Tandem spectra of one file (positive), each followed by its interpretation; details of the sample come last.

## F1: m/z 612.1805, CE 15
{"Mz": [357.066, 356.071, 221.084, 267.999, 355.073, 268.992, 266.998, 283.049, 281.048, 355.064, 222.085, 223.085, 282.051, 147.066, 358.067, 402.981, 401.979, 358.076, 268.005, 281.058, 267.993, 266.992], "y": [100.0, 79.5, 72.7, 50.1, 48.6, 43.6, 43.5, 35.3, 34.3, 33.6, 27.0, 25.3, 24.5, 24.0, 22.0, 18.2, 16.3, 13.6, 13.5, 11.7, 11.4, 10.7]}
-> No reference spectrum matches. Candidate ion formulas, none certain: C29H30N3O12+, score 0.09. RT 19.4 min.

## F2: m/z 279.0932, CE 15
{"Mz": [201.046, 279.092, 202.050, 173.052, 154.079, 248.989, 171.039, 183.036, 172.040, 263.210, 174.057, 265.015], "y": [100.0, 36.0, 15.6, 9.3, 6.8, 5.7, 5.6, 5.0, 3.7, 2.3, 2.3, 2.0], "label": ["C12H10OP+ (loss of C6H6)", "C18H16OP+ precursor", "", "", "", "", "", "", "", "", "", ""]}
-> Tentatively Triphenylphosphine oxide, O=P(c1ccccc1)(c1ccccc1)c1ccccc1 (C18H15OP, [M+H]+). This scan alone may not settle the call. RT 19.8 min.
Possible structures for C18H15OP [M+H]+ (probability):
  Triphenylphosphine oxide, O=P(c1ccccc1)(c1ccccc1)c1ccccc1 0.69
  other 0.31

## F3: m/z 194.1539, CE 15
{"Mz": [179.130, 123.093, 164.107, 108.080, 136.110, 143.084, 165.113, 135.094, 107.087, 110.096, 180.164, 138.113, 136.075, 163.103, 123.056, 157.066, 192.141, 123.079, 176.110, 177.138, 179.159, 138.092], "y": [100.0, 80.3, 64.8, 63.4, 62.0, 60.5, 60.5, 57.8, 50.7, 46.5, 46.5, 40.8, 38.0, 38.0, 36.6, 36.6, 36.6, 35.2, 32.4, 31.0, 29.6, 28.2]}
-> Ion formula probably C12H20NO+. Much of the strong signal is not assigned to this ion. RT 19.8 min.

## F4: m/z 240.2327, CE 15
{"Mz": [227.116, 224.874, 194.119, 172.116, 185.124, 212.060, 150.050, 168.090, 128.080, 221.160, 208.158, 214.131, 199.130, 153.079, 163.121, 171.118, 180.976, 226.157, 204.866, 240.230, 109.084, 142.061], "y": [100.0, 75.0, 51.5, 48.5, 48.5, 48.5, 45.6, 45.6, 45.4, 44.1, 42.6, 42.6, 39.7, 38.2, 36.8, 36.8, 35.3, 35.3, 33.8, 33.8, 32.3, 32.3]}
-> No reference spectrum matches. No confident formula. The spectrum may be mixed. RT 19.8 min.

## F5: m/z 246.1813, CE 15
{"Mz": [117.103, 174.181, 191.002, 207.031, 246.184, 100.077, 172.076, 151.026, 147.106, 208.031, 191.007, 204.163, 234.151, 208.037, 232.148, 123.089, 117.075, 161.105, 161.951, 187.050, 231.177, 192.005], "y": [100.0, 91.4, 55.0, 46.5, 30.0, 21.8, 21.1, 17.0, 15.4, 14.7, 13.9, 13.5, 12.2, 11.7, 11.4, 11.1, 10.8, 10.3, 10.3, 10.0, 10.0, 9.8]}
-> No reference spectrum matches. No confident formula. Low-mass fragments fit 117.103 C5H13N2O+. RT 19.9 min.

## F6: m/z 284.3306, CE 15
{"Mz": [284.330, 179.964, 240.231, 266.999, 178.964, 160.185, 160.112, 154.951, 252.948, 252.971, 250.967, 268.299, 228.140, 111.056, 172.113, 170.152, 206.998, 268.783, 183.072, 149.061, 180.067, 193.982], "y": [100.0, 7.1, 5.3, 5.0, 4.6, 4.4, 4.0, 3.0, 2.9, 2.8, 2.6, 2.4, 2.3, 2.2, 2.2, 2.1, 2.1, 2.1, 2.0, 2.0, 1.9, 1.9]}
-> Ion formula probably C19H42N+. RT 19.9 min.

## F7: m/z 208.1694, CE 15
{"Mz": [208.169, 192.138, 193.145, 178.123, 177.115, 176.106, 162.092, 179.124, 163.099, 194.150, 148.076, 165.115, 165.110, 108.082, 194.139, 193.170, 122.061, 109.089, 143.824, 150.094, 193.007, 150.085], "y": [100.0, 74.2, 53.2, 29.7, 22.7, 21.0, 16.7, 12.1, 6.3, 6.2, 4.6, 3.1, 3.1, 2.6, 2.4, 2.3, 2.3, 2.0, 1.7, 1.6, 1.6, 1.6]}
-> Ion formula probably C13H22NO+. Another ion of the same compound would help confirm this. RT 20.0 min.

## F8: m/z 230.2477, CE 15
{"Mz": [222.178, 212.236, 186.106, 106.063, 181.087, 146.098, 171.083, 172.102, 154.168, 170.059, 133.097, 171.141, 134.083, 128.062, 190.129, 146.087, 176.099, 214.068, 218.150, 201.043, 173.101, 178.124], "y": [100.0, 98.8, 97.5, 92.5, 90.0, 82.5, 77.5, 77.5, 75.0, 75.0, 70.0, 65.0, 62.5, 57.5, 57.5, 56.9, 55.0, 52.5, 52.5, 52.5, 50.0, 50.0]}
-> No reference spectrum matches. No confident formula. RT 20.0 min.

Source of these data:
MS platform: Waters SYNAPT G2-S
